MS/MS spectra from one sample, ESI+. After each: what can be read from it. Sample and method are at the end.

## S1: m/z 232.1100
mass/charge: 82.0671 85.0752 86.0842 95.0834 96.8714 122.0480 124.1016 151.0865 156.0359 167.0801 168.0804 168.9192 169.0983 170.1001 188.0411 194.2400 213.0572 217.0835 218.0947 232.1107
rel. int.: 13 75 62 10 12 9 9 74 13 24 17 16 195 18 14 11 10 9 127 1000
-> Fragments with one fitting formula: 168.0804 C12H10N+, 85.0752 C4H9N2+. No confident formula. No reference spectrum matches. Eluted at 175 s.

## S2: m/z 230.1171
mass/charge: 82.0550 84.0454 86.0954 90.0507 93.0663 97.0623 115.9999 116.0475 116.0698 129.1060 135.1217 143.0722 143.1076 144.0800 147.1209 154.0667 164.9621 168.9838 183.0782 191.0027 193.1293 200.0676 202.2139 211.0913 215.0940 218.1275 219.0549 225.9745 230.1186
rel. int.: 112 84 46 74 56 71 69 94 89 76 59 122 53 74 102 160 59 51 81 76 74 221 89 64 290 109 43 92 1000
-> Fragments with one fitting formula: 144.0800 C10H10N+. No confident formula. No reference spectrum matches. Eluted at 66 s.

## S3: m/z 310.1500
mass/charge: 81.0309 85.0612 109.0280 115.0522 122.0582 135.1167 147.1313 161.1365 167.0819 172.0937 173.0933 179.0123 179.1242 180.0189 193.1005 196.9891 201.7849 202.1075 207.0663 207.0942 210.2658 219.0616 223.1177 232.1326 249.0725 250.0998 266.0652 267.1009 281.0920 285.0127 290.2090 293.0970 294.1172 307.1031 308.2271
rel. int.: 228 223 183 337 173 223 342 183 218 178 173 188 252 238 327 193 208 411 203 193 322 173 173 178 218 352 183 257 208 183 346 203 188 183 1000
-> Fragments with one fitting formula: 109.0280 C6H5O2+. No confident formula. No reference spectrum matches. Eluted at 179 s.

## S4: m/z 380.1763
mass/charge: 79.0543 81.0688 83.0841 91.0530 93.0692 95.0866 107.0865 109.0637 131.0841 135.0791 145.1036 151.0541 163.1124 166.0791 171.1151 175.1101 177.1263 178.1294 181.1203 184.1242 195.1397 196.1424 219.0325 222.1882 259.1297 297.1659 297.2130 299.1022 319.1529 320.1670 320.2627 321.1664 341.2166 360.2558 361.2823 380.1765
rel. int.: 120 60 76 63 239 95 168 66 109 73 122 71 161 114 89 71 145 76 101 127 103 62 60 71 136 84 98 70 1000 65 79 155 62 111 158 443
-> C18H28NaO7+; most likely C18H28O7 as [M+Na]+. No structure assigned. What was isolated is the M+1 isotope of that ion. (p = 0.85). Eluted at 203 s.

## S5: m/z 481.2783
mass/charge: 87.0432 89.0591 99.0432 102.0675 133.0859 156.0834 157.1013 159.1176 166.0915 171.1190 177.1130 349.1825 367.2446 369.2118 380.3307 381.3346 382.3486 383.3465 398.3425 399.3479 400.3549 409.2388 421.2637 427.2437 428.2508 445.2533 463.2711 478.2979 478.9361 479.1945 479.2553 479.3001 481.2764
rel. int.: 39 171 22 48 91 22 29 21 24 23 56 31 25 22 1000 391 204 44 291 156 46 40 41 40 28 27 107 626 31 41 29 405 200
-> Best ion formula, uncertain: C26H41O8+. This scan alone may not settle the call. Much of the strong signal is not assigned to this ion. Eluted at 182 s.

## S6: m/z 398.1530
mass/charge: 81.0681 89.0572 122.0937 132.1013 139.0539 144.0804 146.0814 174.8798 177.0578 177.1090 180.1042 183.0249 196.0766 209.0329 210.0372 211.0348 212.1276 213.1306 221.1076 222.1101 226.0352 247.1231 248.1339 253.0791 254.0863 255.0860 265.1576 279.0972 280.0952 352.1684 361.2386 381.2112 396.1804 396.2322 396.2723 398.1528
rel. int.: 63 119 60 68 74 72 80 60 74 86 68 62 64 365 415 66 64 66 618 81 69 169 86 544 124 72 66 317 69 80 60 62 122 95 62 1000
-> C21H24N3O3S+; most likely C21H23N3O3S as [M+H]+. No structure assigned. Eluted at 177 s.

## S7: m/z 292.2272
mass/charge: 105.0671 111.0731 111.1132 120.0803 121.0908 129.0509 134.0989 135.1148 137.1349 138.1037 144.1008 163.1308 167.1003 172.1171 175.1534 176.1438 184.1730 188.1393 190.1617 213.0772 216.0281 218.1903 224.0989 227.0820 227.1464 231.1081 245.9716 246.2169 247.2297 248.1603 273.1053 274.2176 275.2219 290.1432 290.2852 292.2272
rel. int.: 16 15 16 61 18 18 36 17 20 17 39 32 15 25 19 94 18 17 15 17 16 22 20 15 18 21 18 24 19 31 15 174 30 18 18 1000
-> Ion formula C18H30NO2+; adduct and structure open. Eluted at 183 s.

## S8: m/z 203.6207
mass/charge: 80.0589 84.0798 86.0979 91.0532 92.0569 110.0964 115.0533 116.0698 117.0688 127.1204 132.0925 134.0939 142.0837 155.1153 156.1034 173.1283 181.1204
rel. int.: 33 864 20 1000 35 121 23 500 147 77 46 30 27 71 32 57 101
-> No confident formula. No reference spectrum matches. Eluted at 147 s.

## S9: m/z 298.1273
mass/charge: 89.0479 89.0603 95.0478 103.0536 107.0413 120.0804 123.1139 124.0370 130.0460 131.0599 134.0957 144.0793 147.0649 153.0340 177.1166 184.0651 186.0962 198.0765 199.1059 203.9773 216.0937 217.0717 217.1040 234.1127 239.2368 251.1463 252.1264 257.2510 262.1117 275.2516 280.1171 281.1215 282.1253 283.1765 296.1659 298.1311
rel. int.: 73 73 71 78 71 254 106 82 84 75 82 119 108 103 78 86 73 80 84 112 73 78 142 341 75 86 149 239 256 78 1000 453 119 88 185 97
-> Ion formula C14H20NO6+; adduct and structure open. This scan alone may not settle the call. Eluted at 36 s.

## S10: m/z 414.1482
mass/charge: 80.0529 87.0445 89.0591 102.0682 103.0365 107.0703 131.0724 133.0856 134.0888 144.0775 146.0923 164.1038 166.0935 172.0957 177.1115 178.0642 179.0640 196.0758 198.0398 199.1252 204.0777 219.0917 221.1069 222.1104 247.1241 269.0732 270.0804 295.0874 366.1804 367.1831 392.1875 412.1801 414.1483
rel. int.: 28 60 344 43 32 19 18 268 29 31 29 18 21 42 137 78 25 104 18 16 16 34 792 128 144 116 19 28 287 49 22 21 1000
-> Fragments with one fitting formula: 172.0957 C8H14NO3+, 133.0856 C6H13O3+, 89.0591 C4H9O2+. Often a marker: 133.0856 (polyethylene glycol unit), 89.0591 (polyethylene glycol unit); isomers are possible. No confident formula. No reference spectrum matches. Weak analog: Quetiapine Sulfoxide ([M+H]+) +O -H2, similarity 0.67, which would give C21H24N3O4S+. Eluted at 163 s.

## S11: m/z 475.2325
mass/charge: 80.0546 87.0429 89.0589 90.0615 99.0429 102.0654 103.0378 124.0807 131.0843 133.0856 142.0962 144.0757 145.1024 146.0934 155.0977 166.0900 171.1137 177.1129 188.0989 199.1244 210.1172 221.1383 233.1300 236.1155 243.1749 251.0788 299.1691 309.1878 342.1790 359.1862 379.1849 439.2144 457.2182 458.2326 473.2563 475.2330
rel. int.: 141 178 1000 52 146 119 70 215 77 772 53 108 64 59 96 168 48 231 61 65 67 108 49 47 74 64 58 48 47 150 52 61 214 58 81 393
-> Best ion formula, uncertain: C26H35O8+. Another ion of the same compound would help confirm this. (p = 0.71). Eluted at 173 s.
Peak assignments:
475.2330 C26H35O8+ (precursor)
457.2182 C26H33O7+
299.1691 C12H27O8+
133.0856 C6H13O3+
131.0843 C10H11+
103.0378 C4H7O3+
99.0429 C5H7O2+
89.0589 C4H9O2+
87.0429 C4H7O2+

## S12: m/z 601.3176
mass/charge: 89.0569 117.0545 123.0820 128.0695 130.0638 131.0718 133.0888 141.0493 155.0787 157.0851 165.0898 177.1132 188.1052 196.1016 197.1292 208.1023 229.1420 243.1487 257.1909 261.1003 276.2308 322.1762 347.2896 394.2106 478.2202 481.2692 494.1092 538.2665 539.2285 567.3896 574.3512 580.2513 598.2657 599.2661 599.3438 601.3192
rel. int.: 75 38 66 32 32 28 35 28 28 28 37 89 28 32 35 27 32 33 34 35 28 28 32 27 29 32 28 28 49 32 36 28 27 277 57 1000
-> Fragments with one fitting formula: 157.0851 C8H13O3+, 130.0638 C9H8N+, 117.0545 C5H9O3+. No confident formula. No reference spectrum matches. Eluted at 215 s.

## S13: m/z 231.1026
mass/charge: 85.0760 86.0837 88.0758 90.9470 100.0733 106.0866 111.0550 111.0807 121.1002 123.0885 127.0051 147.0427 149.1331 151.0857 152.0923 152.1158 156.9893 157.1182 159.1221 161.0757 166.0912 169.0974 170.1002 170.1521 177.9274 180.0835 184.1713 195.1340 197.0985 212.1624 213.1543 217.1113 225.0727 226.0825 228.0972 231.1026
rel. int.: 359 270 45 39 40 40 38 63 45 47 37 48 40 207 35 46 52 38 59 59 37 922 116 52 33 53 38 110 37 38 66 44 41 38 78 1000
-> Fragments with one fitting formula: 85.0760 C4H9N2+. No confident formula. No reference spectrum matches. Eluted at 179 s.

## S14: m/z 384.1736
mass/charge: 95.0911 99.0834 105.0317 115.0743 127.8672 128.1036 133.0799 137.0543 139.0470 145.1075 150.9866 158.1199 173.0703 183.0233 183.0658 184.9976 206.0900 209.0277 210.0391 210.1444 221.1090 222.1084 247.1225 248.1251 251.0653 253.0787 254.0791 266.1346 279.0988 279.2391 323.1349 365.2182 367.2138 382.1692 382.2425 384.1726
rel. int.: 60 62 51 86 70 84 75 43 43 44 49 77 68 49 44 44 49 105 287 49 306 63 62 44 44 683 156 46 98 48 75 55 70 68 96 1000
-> [M+H]+ of C21H25N3O2S; best candidate, uncertain: Quetiapine, OCCOCCN1CCN(C2=Nc3ccccc3Sc3ccccc32)CC1. Likely class: Benzothiazepines. (p = 0.58). Eluted at 181 s.
Peak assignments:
384.1726 C21H26N3O2S+ (precursor)
279.0988 C16H13N3O2+•
253.0787 C15H13N2S+
247.1225 C17H15N2+
221.1090 C12H17N2S+
209.0277 C13H7NS+•
173.0703 C10H9N2O+
115.0743 C6H11O2+
Possible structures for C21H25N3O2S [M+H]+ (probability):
Quetiapine, OCCOCCN1CCN(C2=Nc3ccccc3Sc3ccccc32)CC1 0.58
none of these 0.42

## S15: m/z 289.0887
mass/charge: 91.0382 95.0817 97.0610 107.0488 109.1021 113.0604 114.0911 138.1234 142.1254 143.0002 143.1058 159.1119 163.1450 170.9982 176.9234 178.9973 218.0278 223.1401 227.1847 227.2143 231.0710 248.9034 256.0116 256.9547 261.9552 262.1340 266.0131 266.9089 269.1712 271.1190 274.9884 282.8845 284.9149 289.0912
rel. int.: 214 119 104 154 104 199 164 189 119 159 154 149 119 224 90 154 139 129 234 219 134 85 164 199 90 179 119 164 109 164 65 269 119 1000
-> Fragments with one fitting formula: 114.0911 C6H12NO+, 107.0488 C7H7O+, 91.0382 C3H7O3+. No confident formula. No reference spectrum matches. Eluted at 92 s.

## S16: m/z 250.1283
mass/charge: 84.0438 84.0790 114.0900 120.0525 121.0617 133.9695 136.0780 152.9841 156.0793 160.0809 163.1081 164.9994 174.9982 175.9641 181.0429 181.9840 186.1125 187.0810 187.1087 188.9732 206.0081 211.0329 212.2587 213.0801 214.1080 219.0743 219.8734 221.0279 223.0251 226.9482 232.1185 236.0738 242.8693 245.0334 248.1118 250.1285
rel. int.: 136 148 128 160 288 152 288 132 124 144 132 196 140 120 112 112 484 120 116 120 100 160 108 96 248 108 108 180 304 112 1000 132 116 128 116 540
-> Losses from the precursor: CH2O2 + H2O to 186.1125. Fragments with one fitting formula: 84.0438 C4H6NO+. No confident formula. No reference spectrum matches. Eluted at 48 s.

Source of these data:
Species: Homo sapiens
Mass spectrometer: maXis
Material: feces (swab extract)
Extract: 90% ethanol
Title: AMG 500 09202016
